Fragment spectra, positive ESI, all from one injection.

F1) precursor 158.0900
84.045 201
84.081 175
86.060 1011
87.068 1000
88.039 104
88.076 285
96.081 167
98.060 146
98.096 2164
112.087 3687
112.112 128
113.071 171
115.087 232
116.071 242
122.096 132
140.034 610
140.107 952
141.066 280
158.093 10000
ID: Low-mass fragments fit 88.076 C4H10NO+. It comes off at 35 s.

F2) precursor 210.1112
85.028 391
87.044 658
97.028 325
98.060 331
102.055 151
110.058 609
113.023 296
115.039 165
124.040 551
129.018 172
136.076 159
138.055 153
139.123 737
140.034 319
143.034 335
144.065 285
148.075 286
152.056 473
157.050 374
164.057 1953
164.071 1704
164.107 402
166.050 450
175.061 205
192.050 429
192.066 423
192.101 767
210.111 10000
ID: Neutral losses: H2O to 192.101, CH2O2 to 164.107. Low-mass fragments fit 144.065 C6H10NO3+, 140.034 C6H6NO3+, 136.076 C8H10NO+, 124.040 C6H6NO2+, 115.039 C5H7O3+, 113.023 C5H5O3+, 102.055 C4H8NO2+, 87.044 C4H7O2+, 85.028 C4H5O2+. It comes off at 36 s.

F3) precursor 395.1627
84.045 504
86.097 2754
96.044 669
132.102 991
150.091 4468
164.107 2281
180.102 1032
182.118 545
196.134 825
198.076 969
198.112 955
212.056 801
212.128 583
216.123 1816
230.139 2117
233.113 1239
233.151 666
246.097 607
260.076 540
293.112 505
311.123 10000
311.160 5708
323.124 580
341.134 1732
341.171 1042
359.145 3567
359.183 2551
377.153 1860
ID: Neutral losses: H2O to 377.153. Low-mass fragments fit 164.107 C10H14NO+, 86.097 C5H12N+, 84.045 C4H6NO+. It comes off at 39 s.

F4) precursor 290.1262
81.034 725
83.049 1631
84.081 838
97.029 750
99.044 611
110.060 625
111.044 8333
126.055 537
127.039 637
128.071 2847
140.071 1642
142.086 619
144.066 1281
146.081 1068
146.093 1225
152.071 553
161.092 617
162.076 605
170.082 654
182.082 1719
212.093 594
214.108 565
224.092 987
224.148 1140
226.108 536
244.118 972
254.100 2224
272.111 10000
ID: Low-mass fragments fit 170.082 C8H12NO3+, 161.092 C6H13N2O3+, 152.071 C8H10NO2+, 146.081 C6H12NO3+, 144.066 C6H10NO3+, 128.071 C6H10NO2+, 126.055 C6H8NO2+, 110.060 C6H8NO+, 99.044 C5H7O2+, 97.029 C5H5O2+, 84.081 C5H10N+, 83.049 C5H7O+, 81.034 C5H5O+. It comes off at 41 s.

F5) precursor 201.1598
84.045 957 C4H6NO+ (C6H15NO lost)
88.076 217
90.055 774 C3H8NO2+ (C7H13N lost)
112.076 352
114.091 10000 C6H12NO+ (C4H9NO lost)
123.092 379
124.099 242
124.112 202
137.071 265
137.107 249
139.087 763 C7H11N2O+ (C3H10O lost)
142.123 1350 C8H16NO+ (C2H5NO lost)
153.102 645 C8H13N2O+ (C2H8O lost)
155.045 217
155.082 485
183.077 333
183.113 1201
183.149 811 C10H19N2O+ (H2O lost)
201.160 8638 precursor
ID: Ion C10H21N2O2+, likely [M+H]+ of C10H20N2O2; structure open. Confidence 0.90. It comes off at 42 s.

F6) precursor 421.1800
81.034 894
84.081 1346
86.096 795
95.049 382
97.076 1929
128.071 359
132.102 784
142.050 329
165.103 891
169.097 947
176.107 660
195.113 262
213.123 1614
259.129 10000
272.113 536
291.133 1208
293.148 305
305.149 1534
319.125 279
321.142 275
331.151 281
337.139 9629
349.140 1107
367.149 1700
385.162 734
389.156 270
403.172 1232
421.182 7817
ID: Neutral losses: 3 H2O to 367.149, C6H10O5 to 259.129. Low-mass fragments fit 165.103 C9H13N2O+, 97.076 C5H9N2+, 86.096 C5H12N+, 84.081 C5H10N+, 81.034 C5H5O+. Tentative formulas, best first: C17H29N2O10+ (100% of fragment height). It comes off at 45 s.

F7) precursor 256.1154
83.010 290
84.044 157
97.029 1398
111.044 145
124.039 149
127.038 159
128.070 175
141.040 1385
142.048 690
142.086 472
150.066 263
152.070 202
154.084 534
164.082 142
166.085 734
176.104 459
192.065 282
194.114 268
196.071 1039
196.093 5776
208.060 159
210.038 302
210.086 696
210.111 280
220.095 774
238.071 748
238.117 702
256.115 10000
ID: Ion formula C10H19NNaO5+; adduct and structure open. It comes off at 46 s.

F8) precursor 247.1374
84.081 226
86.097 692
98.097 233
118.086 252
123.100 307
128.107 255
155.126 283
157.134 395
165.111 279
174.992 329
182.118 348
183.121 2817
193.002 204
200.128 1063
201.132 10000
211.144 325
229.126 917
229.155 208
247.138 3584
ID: Ion formula probably C11H20NO5+. The selected precursor is its M+1 isotope peak. It comes off at 51 s.

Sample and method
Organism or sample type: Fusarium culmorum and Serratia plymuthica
MS platform: Q-Exactive
Preparation in this study: Extracts from PDA agar plates; untargeted LC-MS/MS on a Q-Exactive.
Treatment: co-culture interaction zone
Medium: PDA agar
Data set: Fusarium - Serratia Interaction
Tags: Fusarium, Serratia, Microbial Interaction, Non-targted Metabolomics
MassIVE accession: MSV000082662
